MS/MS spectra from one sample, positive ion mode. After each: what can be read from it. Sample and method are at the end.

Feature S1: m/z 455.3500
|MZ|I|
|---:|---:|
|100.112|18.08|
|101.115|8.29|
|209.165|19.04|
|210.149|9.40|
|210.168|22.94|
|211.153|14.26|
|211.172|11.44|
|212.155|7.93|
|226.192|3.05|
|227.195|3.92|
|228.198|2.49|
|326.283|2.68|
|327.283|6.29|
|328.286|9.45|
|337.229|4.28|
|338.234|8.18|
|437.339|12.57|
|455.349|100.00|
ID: Ion formula probably C24H45N4O4+. What was isolated is the M+2 isotope of that ion. Elutes at 7.1 min.

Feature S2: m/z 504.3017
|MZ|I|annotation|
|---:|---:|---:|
|59.049|7.67|C3H7O+|
|87.044|7.47|C4H7O2+|
|89.060|35.47|C4H9O2+ (piece *CCOCCO)|
|103.039|2.90||
|103.075|2.21||
|107.070|2.77||
|117.055|100.00|C5H9O3+|
|133.086|19.19|C6H13O3+ (piece *CCOCCOCCO)|
|161.081|5.02|C7H13O4+|
|177.113|2.26||
ID: [M+NH4]+ of C21H42O12, probably COC(=O)COCCOCCOCCOCCOCCOCCOCCOCCOCCO. Likely class: Carboxylic acids and derivatives. Confidence 0.79. Elutes at 7.3 min.
Structure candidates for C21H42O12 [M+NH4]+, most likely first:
  COC(=O)COCCOCCOCCOCCOCCOCCOCCOCCOCCO 0.79
  none of these 0.21

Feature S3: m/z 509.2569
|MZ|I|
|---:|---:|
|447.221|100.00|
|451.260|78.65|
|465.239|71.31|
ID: The ion is C21H42NaO12+. Another ion of the same compound would help confirm this. Elutes at 7.3 min.

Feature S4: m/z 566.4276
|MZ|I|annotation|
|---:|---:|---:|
|96.081|14.69|C6H10N+|
|114.091|61.47|C6H12NO+|
|209.165|85.89|C12H21N2O+|
|210.169|13.55||
|226.192|28.66|C12H24N3O+|
|227.176|9.44|C12H23N2O2+|
|228.160|54.69|C12H22NO3+|
|321.265|9.80|C18H33N4O+|
|322.249|100.00|C18H32N3O2+|
|323.255|25.37||
|339.276|29.59|C18H35N4O2+|
|341.243|31.45|C18H33N2O4+|
|342.247|9.97||
|435.334|50.93|C24H43N4O3+|
|436.337|22.99||
|453.345|16.88|C24H45N4O4+|
|548.435|33.81||
|549.438|21.48||
ID: Ion formula probably C30H56N5O5+. Confidence 0.64. Elutes at 7.4 min.
Structure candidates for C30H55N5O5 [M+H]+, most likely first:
  O=C1CCCCCNC(=O)CCCCCNC(=O)CCCCCNC(=O)CCCCCNC(=O)CCCCCN1 0.11
  N#CCCCCCNC(=O)CCCCCNC(=O)CCCCCNC(=O)CCCCCNC(=O)CCCCCO (in silico) 0.07
  none of these 0.82

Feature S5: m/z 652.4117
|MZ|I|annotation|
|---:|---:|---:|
|87.044|17.75|C4H7O2+|
|89.060|100.00|C4H9O2+ (piece *CCOCCO)|
|107.070|8.24|C4H11O3+ (piece *OCCOCCO)|
|131.071|3.17||
|133.086|56.40|C6H13O3+ (piece *CCOCCOCCO)|
|177.112|6.20|C8H17O4+ (piece *CCOCCOCCOCCO)|
ID: [M+NH4]+ of C28H58O15, probably HO-PEG14-OH, OCCOCCOCCOCCOCCOCCOCCOCCOCCOCCOCCOCCOCCOCCO. Likely class: Organooxygen compounds. Confidence 0.86. Elutes at 7.5 min.
Structure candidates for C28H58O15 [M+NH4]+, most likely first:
  HO-PEG14-OH, OCCOCCOCCOCCOCCOCCOCCOCCOCCOCCOCCOCCOCCOCCO 0.86
  none of these 0.14

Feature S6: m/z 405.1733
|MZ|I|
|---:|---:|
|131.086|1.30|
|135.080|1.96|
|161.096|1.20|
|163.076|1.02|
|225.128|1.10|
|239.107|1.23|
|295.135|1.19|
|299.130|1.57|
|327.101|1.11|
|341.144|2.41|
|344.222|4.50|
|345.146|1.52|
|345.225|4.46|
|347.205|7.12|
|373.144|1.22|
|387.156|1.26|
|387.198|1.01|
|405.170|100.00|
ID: Small ions: 135.080 C9H11O+, 131.086 C10H11+. Elutes at 7.6 min.

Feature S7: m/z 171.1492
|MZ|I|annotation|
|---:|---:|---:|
|72.044|17.14|C3H6NO+ (C6H13N lost)|
|83.085|5.12|C6H11+ (C3H8N2O lost)|
|89.071|38.50|C3H9N2O+ (C6H10 lost)|
|113.023|1.12||
|143.086|2.19||
|156.094|2.15||
|171.149|100.00|precursor|
ID: Likely formula C9H18N2O ([M+H]+, ion C9H19N2O+). Confidence 0.89. Elutes at 7.6 min.
Structure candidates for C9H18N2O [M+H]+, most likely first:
  3-Cyclohexyl-1,1-dimethylurea, CN(C)C(=O)NC1CCCCC1 0.28
  none of these 0.72

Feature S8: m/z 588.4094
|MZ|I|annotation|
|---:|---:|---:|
|166.123|100.00|C10H16NO+|
|583.746|99.92||
ID: [M+Na]+ of C30H55N5O5; best candidate, uncertain: O=C1CCCCCNC(=O)CCCCCNC(=O)CCCCCNC(=O)CCCCCNC(=O)CCCCCN1. Another ion of the same compound would help confirm this. Confidence 0.53. Elutes at 7.7 min.

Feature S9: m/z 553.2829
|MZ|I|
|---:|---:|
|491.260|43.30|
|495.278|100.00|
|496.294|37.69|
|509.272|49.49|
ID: The ion is C23H46NaO13+. Another ion of the same compound would help confirm this. Elutes at 7.7 min.

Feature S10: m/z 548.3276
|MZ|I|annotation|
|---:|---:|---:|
|59.049|11.47|C3H7O+|
|87.044|8.10|C4H7O2+|
|89.060|35.72|C4H9O2+ (piece *CCOCCO)|
|103.039|14.94|C4H7O3+|
|103.075|11.08|C5H11O2+|
|107.070|2.73||
|117.055|100.00|C5H9O3+|
|133.086|20.41|C6H13O3+ (piece *CCOCCOCCO)|
|161.081|5.27|C7H13O4+|
|177.113|2.24||
|209.165|2.47||
|322.248|2.24||
ID: [M+NH4]+ of C23H46O13, probably COC(=O)COCCOCCOCCOCCOCCOCCOCCOCCOCCOCCO. Likely class: Carboxylic acids and derivatives. Confidence 0.71. Elutes at 7.8 min.
Structure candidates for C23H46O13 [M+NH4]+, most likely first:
  COC(=O)COCCOCCOCCOCCOCCOCCOCCOCCOCCOCCO 0.71
  O=C(O)CCOCCOCCOCCOCCOCCOCCOCCOCCOCCOCCO 0.04
  none of these 0.25

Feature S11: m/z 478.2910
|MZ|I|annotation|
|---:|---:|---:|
|102.066|9.79|C3H8N3O+|
|245.063|1.94||
|361.147|10.57||
|362.154|2.09||
|418.259|2.79||
|436.268|4.21|C24H38NO6+ (CH2N2 lost)|
|443.255|2.96||
|460.200|4.32||
|460.226|4.85||
|460.281|96.78|C25H38N3O5+ (H2O lost)|
|478.291|100.00|precursor|
ID: Likely formula C25H39N3O6 ([M+H]+, ion C25H40N3O6+). Confidence 0.86. Elutes at 7.8 min.

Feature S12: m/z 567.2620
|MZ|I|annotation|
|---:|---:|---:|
|100.112|5.23||
|114.091|6.28||
|196.170|6.09||
|209.165|16.51||
|210.149|5.91||
|213.196|7.07||
|228.159|5.92||
|322.249|16.67||
|326.280|7.99||
|339.275|5.58||
|341.242|4.66||
|435.332|5.29||
|439.364|7.88||
|509.196|8.22||
|509.256|100.00|C21H42NaO12+ (C2H2O2 lost)|
|510.275|17.66||
|548.435|7.19||
|549.423|5.13||
ID: [M+Na]+ of C23H44O14; best candidate, uncertain: COC(=O)COCCOCCOCCOCCOCCOCCOCCOCCOCCOCC(=O)O. Likely class: Carboxylic acids and derivatives. Another ion of the same compound would help confirm this. Confidence 0.57. Elutes at 7.9 min.

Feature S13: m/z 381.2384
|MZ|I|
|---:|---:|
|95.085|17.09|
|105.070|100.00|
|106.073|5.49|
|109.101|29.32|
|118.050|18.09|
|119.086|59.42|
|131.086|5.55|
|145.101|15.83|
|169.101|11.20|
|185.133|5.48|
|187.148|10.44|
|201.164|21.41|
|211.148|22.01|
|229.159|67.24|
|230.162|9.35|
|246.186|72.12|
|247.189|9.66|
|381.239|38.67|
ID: Tentative formulas, best first: C20H33N2O5+ 0.64. Top candidate: [M+H]+ of C20H32N2O5. If C20H33N2O5+: peaks explained: 246.186 C16H24NO+, 229.159 C16H21O+, 201.164 C15H21+, 187.148 C14H19+, 185.133 C14H17+, 169.101 C13H13+, 145.101 C11H13+, 131.086 C10H11+, 119.086 C9H11+, 118.050 C4H8NO3+, 109.101 C8H13+, 105.070 C8H9+, 95.085 C7H11+. Elutes at 7.9 min.

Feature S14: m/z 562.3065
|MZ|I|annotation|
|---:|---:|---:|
|59.049|11.43|C3H7O+|
|87.044|15.92|C4H7O2+|
|89.060|12.41|C4H9O2+|
|99.043|3.60||
|103.039|62.21|C4H7O3+|
|103.075|5.90|C5H11O2+|
|107.070|2.54||
|113.060|5.66|C6H9O2+|
|117.055|100.00|C5H9O3+|
|131.070|6.14|C6H11O3+|
|133.086|10.66|C6H13O3+|
|147.065|5.75|C6H11O4+|
|161.081|5.84|C7H13O4+|
|182.153|2.27||
ID: [M+NH4]+ of C23H44O14; best candidate, uncertain: COC(=O)COCCOCCOCCOCCOCCOCCOCCOCCOCCOCC(=O)O. Confidence 0.63. Elutes at 8.0 min.
Structure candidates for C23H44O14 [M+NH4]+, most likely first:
  COC(=O)COCCOCCOCCOCCOCCOCCOCCOCCOCCOCC(=O)O 0.63
  none of these 0.37

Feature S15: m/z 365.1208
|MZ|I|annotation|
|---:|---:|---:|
|135.080|3.70|C9H11O+|
|140.143|3.23||
|151.075|2.71|C9H11O2+|
|157.101|2.90|C12H13+|
|231.101|3.08|C14H15O3+|
|241.121|2.99||
|245.117|3.15|C15H17O3+|
|259.133|3.32||
|269.116|2.71|C15H18NaO3+ (CH4O5 lost)|
|273.114|3.14||
|283.132|3.85||
|287.128|2.95||
|301.144|4.74||
|305.137|3.68||
|319.157|3.46||
|329.138|2.80||
|347.154|3.33||
|365.121|100.00|precursor|
ID: Likely formula C16H22O8 ([M+Na]+, ion C16H22NaO8+). Confidence 0.75. Elutes at 8.0 min.

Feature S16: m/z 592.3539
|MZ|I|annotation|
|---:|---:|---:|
|59.049|9.98|C3H7O+|
|87.044|6.79|C4H7O2+|
|89.060|30.98|C4H9O2+ (piece *CCOCCO)|
|103.039|2.32||
|107.070|2.35||
|117.055|100.00|C5H9O3+|
|118.058|4.84||
|133.086|16.63|C6H13O3+ (piece *CCOCCOCCO)|
|140.107|15.92||
|161.081|4.19|C7H13O4+|
|166.123|16.92|C10H16NO+|
ID: [M+NH4]+ of C25H50O14, probably COC(=O)COCCOCCOCCOCCOCCOCCOCCOCCOCCOCCOCCO. Likely class: Carboxylic acids and derivatives. Confidence 0.71. Elutes at 8.1 min.
Structure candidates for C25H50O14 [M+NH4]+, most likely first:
  COC(=O)COCCOCCOCCOCCOCCOCCOCCOCCOCCOCCOCCO 0.71
  O=C(O)CCOCCOCCOCCOCCOCCOCCOCCOCCOCCOCCOCCO 0.03
  none of these 0.26

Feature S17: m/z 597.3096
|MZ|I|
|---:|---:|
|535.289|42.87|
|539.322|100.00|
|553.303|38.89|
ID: The ion is C25H50NaO14+. Another ion of the same compound would help confirm this. Elutes at 8.1 min.

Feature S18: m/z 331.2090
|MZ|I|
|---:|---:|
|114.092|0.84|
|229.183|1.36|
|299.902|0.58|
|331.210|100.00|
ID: The ion is C15H32NaO6+. Another ion of the same compound would help confirm this. Elutes at 8.1 min.

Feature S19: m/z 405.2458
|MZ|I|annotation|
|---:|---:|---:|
|344.223|0.74||
|345.225|1.46|C16H34NaO6+ (C2H4O2 lost)|
|405.246|100.00|precursor|
ID: Likely formula C18H38O8 ([M+Na]+, ion C18H38NaO8+). Likely class: Organooxygen compounds. Another ion of the same compound would help confirm this. Confidence 0.79. Elutes at 8.2 min.

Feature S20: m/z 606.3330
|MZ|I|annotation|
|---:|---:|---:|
|59.049|11.00|C3H7O+|
|87.044|6.73|C4H7O2+|
|89.060|8.83|C4H9O2+|
|103.039|54.69|C4H7O3+|
|103.075|3.75||
|117.055|100.00|C5H9O3+ (piece *CCOCC(=O)OC)|
|118.058|2.26||
|131.070|3.48||
|133.086|5.66|C6H13O3+|
|140.107|3.27||
|147.066|3.51||
|161.081|4.46|C7H13O4+ (piece *CCOCCOCC(=O)OC)|
ID: [M+NH4]+ of C25H48O15, probably COC(=O)COCCOCCOCCOCCOCCOCCOCCOCCOCCOCCOCC(=O)O. Likely class: Carboxylic acids and derivatives. Confidence 0.71. Elutes at 8.3 min.
Structure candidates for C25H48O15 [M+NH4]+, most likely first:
  COC(=O)COCCOCCOCCOCCOCCOCCOCCOCCOCCOCCOCC(=O)O 0.71
  none of these 0.29

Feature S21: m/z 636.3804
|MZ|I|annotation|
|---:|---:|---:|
|59.049|8.97|C3H7O+|
|87.044|5.84|C4H7O2+|
|89.060|31.05|C4H9O2+ (piece *CCOCCO)|
|103.039|3.40||
|107.070|2.79||
|117.055|100.00|C5H9O3+|
|118.058|3.63||
|133.086|15.37|C6H13O3+ (piece *CCOCCOCCO)|
|161.081|4.99|C7H13O4+|
ID: [M+NH4]+ of C27H54O15, probably COC(=O)COCCOCCOCCOCCOCCOCCOCCOCCOCCOCCOCCOCCO. Confidence 0.74. Elutes at 8.4 min.
Structure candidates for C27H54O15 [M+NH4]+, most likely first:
  COC(=O)COCCOCCOCCOCCOCCOCCOCCOCCOCCOCCOCCOCCO 0.74
  O=C(O)CCOCCOCCOCCOCCOCCOCCOCCOCCOCCOCCOCCOCCO 0.06
  none of these 0.20

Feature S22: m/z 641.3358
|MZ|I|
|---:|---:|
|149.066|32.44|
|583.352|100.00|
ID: The ion is C27H54NaO15+. Another ion of the same compound would help confirm this. Elutes at 8.4 min.

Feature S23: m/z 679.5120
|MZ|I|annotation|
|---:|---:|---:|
|96.081|11.98|C6H10N+|
|114.091|71.78|C6H12NO+|
|117.054|10.12|C5H9O3+|
|209.165|85.55|C12H21N2O+|
|226.192|24.56|C12H24N3O+|
|227.176|12.78|C12H23N2O2+|
|228.160|57.23|C12H22NO3+|
|322.249|100.00|C18H32N3O2+|
|323.256|14.94|C16H31N6O+|
|339.276|30.71|C18H35N4O2+|
|341.243|44.53|C18H33N2O4+|
|435.333|46.95|C24H43N4O3+|
|436.338|11.22||
|452.360|18.21|C24H46N5O3+|
|454.327|11.57|C24H44N3O5+|
|548.417|23.72|C30H54N5O4+|
|566.428|10.69|C30H56N5O5+|
|661.524|11.30||
ID: Ion formula probably C36H67N6O6+. A better scan would help confirm this. Confidence 0.79. Elutes at 8.4 min.

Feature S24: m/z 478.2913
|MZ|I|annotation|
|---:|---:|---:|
|102.066|13.14|C3H8N3O+|
|418.259|2.20||
|436.270|4.22|C24H38NO6+ (CH2N2 lost)|
|443.267|4.35||
|460.201|5.41||
|460.229|8.73||
|460.281|100.00|C25H38N3O5+ (H2O lost)|
|461.232|2.30||
|461.285|29.36||
ID: Likely formula C25H39N3O6 ([M+H]+, ion C25H40N3O6+). Confidence 0.87. Elutes at 8.5 min.

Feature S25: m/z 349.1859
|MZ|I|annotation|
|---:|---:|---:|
|59.049|100.00|C3H7O+|
|99.008|58.69|C4H3O3+|
|117.018|18.48|C4H5O4+|
|117.091|21.28|C6H13O2+|
|157.050|83.64|C7H9O4+|
|157.101|9.45|C12H13+|
|211.111|9.17||
|215.107|13.44|C14H15O2+|
|225.127|9.00||
|229.122|10.88|C15H17O2+|
|243.102|10.24||
|257.117|9.61||
|271.132|10.99||
|275.127|9.29||
|285.149|11.72||
|303.126|9.53||
|303.161|14.61||
|331.158|17.76||
ID: Likely formula C16H28O8 ([M+H]+, ion C16H29O8+). Confidence 0.89. Elutes at 8.6 min.

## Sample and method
Source given for the study: environmental samples
MS platform: Q Exactive
Preparation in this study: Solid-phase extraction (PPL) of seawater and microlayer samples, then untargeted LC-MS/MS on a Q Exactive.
Extract: solid-phase extraction (PPL)
Setting: seaspray mesocosm
Material: total organic matter
Data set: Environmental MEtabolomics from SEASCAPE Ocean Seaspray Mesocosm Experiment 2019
